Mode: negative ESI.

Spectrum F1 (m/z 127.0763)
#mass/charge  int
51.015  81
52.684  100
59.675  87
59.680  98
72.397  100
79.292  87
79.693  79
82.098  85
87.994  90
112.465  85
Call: Tentative composition C7H11O2-. A better scan would help confirm this. Much of the strong signal is not assigned to this ion. RT 487 s. Energy setting: 35.

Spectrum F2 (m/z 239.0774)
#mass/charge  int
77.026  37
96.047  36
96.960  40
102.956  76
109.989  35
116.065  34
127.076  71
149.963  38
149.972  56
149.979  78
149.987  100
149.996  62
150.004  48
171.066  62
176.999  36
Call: Tentative composition C8H15O8-. A better scan would help confirm this. Much of the strong signal is not assigned to this ion. RT 489 s. Energy setting: 35.

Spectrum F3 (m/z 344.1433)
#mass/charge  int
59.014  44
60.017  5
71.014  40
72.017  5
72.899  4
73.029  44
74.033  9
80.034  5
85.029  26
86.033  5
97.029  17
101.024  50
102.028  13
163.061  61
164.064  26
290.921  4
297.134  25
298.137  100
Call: The ion is C16H23O8-. The selected precursor is its M+1 isotope peak. RT 490 s. Energy setting: 35.

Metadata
Organism: Homo sapiens
Instrument: Thermo Fusion Tribrid Orbitrap
Run details: material: colon biopsy; clinical group: ulcerative colitis; treatment: after FMT-AID; factor: Post-FMT; sample source: Biopsy; chromatography: Reversed phase; ACQUITY UPLC CSH C18 (100 x 1 mm, 1.7 um)
Study: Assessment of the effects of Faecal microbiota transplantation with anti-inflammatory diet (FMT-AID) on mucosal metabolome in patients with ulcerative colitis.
